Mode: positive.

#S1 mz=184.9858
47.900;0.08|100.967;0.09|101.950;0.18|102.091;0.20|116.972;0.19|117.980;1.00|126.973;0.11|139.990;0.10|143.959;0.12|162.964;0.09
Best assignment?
Reads as inorganic or metal-containing ion. Retention 0.9 min. Energy setting: 30.

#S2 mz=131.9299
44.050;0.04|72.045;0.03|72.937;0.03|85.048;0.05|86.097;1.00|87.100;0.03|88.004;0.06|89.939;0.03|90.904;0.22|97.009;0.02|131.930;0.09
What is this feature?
Reads as inorganic or metal-containing ion. A better scan would help confirm this. Retention 0.9 min. Energy setting: 30.

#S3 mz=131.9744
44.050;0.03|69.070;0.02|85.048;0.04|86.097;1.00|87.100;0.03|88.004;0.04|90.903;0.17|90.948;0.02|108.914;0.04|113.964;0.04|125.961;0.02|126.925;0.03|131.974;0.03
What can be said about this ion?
Reads as iron adduct ion (FeC2H6NO2+). A better scan would help confirm this. The spectrum may be mixed. Retention 0.9 min. Energy setting: 30.

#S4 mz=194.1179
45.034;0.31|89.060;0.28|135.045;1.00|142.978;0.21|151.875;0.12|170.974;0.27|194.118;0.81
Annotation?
Neutral losses: C3H9N to 135.045. Fragments with one fitting formula: 89.060 C4H9O2+, 45.034 C2H5O+. Commonly read as 89.060 (polyethylene glycol unit), though other structures fit. Retention 0.9 min. Energy setting: 30.

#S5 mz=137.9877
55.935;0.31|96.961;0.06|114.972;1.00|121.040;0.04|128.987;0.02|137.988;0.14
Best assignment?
Reads as inorganic or metal-containing ion. Retention 0.9 min. Energy setting: 30.

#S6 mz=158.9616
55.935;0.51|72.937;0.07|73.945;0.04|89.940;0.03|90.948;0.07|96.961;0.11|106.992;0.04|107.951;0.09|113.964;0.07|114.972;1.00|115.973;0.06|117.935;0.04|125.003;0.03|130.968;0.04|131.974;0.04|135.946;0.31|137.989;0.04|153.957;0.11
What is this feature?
Reads as inorganic or metal-containing ion. Retention 0.9 min. Energy setting: 30.

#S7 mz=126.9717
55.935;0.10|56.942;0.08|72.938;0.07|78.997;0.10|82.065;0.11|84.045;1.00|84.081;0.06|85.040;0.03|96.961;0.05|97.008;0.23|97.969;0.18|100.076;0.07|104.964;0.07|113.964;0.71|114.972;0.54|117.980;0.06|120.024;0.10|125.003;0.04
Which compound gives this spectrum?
Reads as inorganic or metal-containing ion. A better scan would help confirm this. Retention 0.9 min. Energy setting: 30.

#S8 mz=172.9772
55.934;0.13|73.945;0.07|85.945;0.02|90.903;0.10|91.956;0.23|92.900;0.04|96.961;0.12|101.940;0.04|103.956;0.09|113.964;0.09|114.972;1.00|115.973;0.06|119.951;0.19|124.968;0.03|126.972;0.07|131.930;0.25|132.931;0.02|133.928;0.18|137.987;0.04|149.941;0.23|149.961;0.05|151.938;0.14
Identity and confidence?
Reads as inorganic or metal-containing ion. Retention 0.9 min. Energy setting: 30.

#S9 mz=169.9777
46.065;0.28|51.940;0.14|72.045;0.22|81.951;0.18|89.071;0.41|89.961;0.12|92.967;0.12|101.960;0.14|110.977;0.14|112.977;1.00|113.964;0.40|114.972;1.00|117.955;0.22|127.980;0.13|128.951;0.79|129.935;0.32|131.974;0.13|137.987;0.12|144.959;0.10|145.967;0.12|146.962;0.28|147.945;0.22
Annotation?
Reads as inorganic or metal-containing ion. Retention 0.9 min. Energy setting: 30.

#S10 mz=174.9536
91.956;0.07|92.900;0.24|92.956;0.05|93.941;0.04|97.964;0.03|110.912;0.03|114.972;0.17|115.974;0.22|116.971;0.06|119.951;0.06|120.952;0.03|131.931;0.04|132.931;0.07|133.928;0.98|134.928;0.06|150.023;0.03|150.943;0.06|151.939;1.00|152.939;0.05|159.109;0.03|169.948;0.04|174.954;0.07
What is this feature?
Reads as inorganic or metal-containing ion. Retention 0.9 min. Energy setting: 30.

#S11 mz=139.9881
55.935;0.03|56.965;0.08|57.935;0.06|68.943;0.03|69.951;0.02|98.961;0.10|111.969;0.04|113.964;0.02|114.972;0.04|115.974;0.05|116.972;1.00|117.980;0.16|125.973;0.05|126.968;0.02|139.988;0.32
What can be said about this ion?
Reads as inorganic or metal-containing ion. Retention 0.9 min. Energy setting: 30.

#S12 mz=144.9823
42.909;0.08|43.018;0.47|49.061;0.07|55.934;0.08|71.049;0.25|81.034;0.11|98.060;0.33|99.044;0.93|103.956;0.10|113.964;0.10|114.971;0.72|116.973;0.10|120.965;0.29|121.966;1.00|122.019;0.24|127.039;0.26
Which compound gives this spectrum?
Neutral losses: CH2O to 114.971. The spectrum may be mixed. Retention 0.9 min. Energy setting: 30.

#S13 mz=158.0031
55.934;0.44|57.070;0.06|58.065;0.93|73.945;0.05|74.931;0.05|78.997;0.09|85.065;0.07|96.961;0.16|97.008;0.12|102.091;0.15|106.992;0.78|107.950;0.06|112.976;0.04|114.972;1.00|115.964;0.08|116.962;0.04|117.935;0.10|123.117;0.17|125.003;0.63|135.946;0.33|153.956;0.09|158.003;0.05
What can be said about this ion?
Reads as inorganic or metal-containing ion. The spectrum may be mixed. Retention 0.9 min. Energy setting: 30.

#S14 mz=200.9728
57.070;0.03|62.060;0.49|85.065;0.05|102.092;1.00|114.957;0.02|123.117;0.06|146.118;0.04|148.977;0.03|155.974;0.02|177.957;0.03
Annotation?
Reads as inorganic or metal-containing ion. A better scan would help confirm this. Retention 0.9 min. Energy setting: 30.

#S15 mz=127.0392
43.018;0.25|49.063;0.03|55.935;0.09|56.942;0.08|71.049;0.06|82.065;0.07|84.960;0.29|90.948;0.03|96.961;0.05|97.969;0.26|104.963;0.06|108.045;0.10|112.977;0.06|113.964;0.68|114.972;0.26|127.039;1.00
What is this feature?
The ion is C6H7O3+. A better scan would help confirm this. Some main peaks are unassigned, so the spectrum may be mixed. The spectrum may be mixed. Retention 0.9 min. Energy setting: 30.

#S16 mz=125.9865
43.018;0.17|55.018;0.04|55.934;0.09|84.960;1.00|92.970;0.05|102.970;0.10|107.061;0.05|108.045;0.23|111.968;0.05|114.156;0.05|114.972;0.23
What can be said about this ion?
Reads as inorganic or metal-containing ion. Retention 0.9 min. Energy setting: 30.

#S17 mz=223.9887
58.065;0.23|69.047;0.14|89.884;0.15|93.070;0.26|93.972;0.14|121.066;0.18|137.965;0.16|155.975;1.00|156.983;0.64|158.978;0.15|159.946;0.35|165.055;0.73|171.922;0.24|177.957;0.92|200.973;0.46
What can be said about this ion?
Reads as inorganic or metal-containing ion. A better scan would help confirm this. Retention 0.9 min. Energy setting: 30.

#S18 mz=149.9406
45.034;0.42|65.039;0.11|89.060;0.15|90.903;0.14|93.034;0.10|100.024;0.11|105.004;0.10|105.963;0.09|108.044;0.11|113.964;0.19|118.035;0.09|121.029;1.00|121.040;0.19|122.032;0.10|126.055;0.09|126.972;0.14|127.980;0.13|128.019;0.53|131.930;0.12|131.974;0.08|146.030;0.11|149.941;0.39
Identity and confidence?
Neutral losses: H2O to 131.930, HCl to 113.964. Retention 0.9 min. Energy setting: 30.

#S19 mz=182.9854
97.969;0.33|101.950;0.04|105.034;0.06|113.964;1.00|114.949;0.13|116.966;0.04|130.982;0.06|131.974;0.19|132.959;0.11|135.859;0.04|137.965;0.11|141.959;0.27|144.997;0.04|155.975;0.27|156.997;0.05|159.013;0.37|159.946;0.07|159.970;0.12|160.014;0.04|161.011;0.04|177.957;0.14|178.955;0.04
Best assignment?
Reads as inorganic or metal-containing ion. Retention 0.9 min. Energy setting: 30.

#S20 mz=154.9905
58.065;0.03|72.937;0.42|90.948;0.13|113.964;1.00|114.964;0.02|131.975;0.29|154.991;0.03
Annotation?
Reads as inorganic or metal-containing ion. Retention 0.9 min. Energy setting: 30.

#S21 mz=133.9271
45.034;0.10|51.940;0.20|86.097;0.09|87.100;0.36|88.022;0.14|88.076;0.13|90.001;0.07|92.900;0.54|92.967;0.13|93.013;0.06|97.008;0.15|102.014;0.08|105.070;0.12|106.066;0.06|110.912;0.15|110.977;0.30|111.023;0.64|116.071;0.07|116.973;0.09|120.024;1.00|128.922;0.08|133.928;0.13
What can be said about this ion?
Unknown. Retention 0.9 min. Energy setting: 30.

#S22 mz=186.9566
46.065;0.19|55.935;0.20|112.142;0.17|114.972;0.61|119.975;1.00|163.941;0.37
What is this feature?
Reads as inorganic or metal-containing ion. The spectrum may be mixed. Retention 0.9 min. Energy setting: 30.

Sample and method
Acquired on: Thermo Orbitrap Exploris 120
Method: positive ion mode
Strain: isolate A40
Material: sterilized milk culture
Group: psychrophile
Treatment: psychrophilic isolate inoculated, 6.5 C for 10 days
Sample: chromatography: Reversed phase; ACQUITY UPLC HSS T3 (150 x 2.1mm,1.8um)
Data set: Community structure and metabolite profiles of psychrophiles and thermophiles in bovine raw milk from arid inland areas
Repository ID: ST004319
